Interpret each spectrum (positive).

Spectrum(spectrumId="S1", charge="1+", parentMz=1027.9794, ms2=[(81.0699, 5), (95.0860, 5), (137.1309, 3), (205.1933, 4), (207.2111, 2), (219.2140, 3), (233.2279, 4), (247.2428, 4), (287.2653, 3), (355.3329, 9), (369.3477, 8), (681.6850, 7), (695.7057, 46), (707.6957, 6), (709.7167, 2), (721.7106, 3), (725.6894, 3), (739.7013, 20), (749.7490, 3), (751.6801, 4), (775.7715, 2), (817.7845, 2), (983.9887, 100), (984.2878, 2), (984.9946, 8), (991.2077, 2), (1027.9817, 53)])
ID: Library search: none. No confident formula. Losses from the precursor: CO2 to 983.9887. Small ions: 95.0860 C7H11+, 81.0699 C6H9+. tR 740 s.

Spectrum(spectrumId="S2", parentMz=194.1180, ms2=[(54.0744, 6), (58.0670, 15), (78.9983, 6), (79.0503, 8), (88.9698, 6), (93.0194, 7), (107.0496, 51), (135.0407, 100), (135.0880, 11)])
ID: Ion formula C11H16NO2+; adduct and structure open. This scan alone may not settle the call. Much of the strong signal is not assigned to this ion. tR 763 s.

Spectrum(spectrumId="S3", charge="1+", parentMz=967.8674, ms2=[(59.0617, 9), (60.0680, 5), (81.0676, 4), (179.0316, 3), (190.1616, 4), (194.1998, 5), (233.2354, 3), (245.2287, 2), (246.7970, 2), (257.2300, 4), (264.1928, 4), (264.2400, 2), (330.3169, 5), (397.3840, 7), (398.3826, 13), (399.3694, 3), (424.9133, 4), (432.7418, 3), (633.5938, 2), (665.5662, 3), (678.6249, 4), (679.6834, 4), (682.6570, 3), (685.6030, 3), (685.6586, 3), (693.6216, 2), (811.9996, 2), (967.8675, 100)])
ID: Best ion formula, uncertain: C58H115N2O8+. tR 723 s.

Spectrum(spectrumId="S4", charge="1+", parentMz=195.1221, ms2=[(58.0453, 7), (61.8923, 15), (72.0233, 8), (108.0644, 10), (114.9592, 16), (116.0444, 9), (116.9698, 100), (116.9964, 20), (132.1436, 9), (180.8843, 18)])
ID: Best ion formula, uncertain: C11H16NO2+. The selected precursor is its M+1 isotope peak. tR 799 s.

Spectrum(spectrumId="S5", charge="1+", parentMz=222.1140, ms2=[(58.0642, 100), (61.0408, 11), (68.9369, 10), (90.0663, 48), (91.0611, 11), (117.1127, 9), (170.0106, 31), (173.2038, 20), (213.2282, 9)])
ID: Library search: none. No confident formula. Small ions: 117.1127 C4H13N4+, 58.0642 C3H8N+. tR 779 s.

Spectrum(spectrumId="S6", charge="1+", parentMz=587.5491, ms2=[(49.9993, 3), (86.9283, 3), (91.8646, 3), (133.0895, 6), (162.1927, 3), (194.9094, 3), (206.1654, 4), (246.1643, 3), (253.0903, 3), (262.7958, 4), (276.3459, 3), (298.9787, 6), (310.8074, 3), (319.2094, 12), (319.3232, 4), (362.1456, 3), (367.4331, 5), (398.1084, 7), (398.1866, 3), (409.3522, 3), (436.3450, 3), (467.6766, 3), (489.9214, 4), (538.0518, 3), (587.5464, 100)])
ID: Ion formula C36H72N2NaO2+; adduct and structure open. This ion alone may not settle the call. tR 751 s.

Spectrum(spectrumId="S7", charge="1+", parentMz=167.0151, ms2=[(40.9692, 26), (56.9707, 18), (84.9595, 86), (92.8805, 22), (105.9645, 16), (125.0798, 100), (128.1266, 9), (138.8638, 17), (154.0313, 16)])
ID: Likely inorganic or metal-containing ion. This scan alone may not settle the call. Estimated probability 0.65. tR 807 s.

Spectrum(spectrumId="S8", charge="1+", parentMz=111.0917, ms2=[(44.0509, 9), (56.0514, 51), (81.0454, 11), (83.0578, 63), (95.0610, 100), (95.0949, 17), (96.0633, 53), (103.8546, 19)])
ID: Ion formula C6H11N2+; adduct and structure open. Much of the strong signal is not assigned to this ion. tR 829 s.

Spectrum(spectrumId="S9", charge="1+", parentMz=103.1121, ms2=[(41.0392, 100, "C3H5+"), (43.0536, 28, "C3H7+"), (44.9241, 11), (54.0631, 12)])
ID: Tentatively 1-Hexanol, CCCCCCO or a related isomer (C6H14O, [M+H]+). Estimated probability 0.52. tR 751 s.
Ranked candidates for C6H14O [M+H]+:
- 1-Hexanol, CCCCCCO (48%)
- 2-Hexanol, CCCCC(C)O (6%)
- Isohexanol, CC(C)CCCO (4%)
- something else (42%)

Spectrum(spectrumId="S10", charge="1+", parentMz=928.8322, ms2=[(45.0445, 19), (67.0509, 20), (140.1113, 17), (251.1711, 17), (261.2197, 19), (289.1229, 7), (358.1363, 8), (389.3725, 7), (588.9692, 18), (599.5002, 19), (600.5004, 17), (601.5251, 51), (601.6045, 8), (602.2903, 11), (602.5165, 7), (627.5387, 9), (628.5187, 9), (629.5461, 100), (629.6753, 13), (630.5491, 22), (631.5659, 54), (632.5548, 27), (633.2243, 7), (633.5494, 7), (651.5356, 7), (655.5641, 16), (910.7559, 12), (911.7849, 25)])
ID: Ion formula C59H110NO6+; adduct and structure open. This scan alone may not settle the call. tR 755 s.

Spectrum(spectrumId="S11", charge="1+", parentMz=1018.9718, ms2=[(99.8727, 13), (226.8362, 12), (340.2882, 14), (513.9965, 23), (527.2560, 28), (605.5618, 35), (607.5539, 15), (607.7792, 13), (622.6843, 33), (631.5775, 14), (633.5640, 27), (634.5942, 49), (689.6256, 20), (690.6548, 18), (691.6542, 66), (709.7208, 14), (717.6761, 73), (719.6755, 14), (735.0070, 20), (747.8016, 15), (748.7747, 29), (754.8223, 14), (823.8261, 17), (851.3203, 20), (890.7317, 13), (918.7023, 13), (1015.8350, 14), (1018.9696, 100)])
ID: Ion formula C65H128NO6+; adduct and structure open. This scan alone may not settle the call. tR 732 s.

Spectrum(spectrumId="S12", charge="1+", parentMz=1040.9609, ms2=[(45.0401, 6), (85.1009, 6, "C6H13+"), (261.2225, 31, "C18H29O+"), (263.2382, 6, "C18H31O+"), (317.2545, 11), (481.4832, 5), (599.5043, 30, "C39H67O4+"), (601.5143, 11), (627.5320, 40, "C41H71O4+"), (627.6282, 7, "C40H83O4+"), (628.5571, 4), (629.5544, 21, "C41H73O4+"), (629.6806, 4), (713.6475, 47, "C47H85O4+"), (714.6319, 7), (715.6474, 21, "C46H85NO4+•"), (717.6974, 5), (741.5568, 5), (741.6868, 8), (743.6959, 57, "C49H91O4+"), (744.7062, 4, "C45H94NO6+"), (745.7257, 17), (767.7078, 5), (1005.9198, 7, "C67H121O5+"), (1023.9380, 26, "C67H123O6+"), (1024.9542, 4), (1030.8229, 5), (1040.9576, 100, "C67H126NO6+ precursor")])
ID: Best ion formula, uncertain: C67H126NO6+. Estimated probability 0.88. tR 723 s.

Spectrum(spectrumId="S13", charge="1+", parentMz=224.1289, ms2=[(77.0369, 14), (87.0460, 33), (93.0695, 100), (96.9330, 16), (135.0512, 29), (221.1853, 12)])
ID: Best ion formula, uncertain: C12H18NO3+. Much of the strong signal is not assigned to this ion. tR 824 s.

Spectrum(spectrumId="S14", charge="1+", parentMz=1017.9611, ms2=[(81.0684, 9), (265.2513, 9, "C18H33O+"), (575.4932, 5), (576.5094, 5), (577.5117, 8), (603.5341, 31), (604.5372, 23), (605.5597, 9, "C38H73N2O3+"), (606.5542, 5), (631.5659, 67), (632.5722, 68), (633.5796, 5), (634.5627, 4), (659.6147, 4), (687.6135, 10), (688.6311, 11), (689.6459, 65, "C45H85O4+"), (690.6429, 45, "C44H84NO4+"), (715.6554, 15, "C42H87N2O6+"), (716.6612, 12), (717.6761, 100), (718.6721, 82, "C46H88NO4+"), (719.6883, 10, "C47H91O4+"), (720.6979, 12), (743.6915, 11), (744.6890, 5, "C48H90NO4+"), (1000.9312, 6, "C64H122NO6+"), (1017.9568, 50, "C64H125N2O6+ precursor")])
ID: Best ion formula, uncertain: C64H125N2O6+. This ion alone may not settle the call. Estimated probability 0.72. tR 726 s.

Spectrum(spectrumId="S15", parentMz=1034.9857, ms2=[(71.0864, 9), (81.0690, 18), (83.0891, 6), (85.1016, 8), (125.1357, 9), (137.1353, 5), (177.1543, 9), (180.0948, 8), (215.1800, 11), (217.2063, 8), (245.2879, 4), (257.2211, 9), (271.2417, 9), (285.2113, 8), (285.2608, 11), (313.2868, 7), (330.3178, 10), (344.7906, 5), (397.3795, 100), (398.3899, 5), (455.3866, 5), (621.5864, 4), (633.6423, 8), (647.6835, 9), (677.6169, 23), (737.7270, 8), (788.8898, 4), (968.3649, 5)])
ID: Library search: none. No confident formula. Small ions: 85.1016 C6H13+, 71.0864 C5H11+. tR 735 s.

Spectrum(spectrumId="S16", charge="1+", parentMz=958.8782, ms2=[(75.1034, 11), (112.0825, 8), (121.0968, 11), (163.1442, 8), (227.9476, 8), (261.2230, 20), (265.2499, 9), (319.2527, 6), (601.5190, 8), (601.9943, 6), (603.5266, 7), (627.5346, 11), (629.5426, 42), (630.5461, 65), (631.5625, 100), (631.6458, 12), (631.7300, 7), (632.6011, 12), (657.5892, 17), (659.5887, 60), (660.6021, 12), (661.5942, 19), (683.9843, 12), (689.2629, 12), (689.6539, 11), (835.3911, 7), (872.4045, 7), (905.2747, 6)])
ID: Best ion formula, uncertain: C61H114NO6+. The selected precursor is its M+2 isotope peak. Estimated probability 0.81. tR 748 s.

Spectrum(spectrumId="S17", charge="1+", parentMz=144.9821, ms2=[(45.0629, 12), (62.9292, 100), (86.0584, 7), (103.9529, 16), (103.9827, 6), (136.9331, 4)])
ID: Likely inorganic or metal-containing ion. This scan alone may not settle the call. Estimated probability 0.71. tR 766 s.

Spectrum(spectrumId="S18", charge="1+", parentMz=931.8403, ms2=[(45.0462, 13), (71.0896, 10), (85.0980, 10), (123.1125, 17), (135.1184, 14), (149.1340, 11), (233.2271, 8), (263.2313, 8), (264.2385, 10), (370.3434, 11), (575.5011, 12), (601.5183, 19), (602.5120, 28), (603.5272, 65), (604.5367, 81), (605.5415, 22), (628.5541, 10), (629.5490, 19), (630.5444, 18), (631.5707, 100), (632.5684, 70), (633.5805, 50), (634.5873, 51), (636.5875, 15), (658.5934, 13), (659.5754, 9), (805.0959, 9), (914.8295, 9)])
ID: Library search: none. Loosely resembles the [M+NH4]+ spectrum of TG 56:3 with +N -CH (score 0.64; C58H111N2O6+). No confident formula. tR 725 s.

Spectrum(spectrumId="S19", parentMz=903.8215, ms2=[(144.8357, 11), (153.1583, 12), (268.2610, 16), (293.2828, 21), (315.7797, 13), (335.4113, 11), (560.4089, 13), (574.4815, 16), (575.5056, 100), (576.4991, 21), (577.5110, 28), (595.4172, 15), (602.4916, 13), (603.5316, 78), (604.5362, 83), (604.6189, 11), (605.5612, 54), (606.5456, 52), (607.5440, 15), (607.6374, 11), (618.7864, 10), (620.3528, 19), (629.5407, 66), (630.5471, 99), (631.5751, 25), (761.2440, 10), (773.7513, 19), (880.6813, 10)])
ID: Ion formula C57H108NO6+; adduct and structure open. Likely class: Glycerolipids. The selected precursor is its M+1 isotope peak. Estimated probability 0.92. tR 737 s.

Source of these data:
Organism or sample type: Arabidopsis thaliana
Genotype: transgenic line 111 (introduced gene)
Method: Q-TOF positive MS/MS
Project: Metabolomics Workbench ST000320 - GNPS - Single treatment gene impact on Arabidopsis metabolites
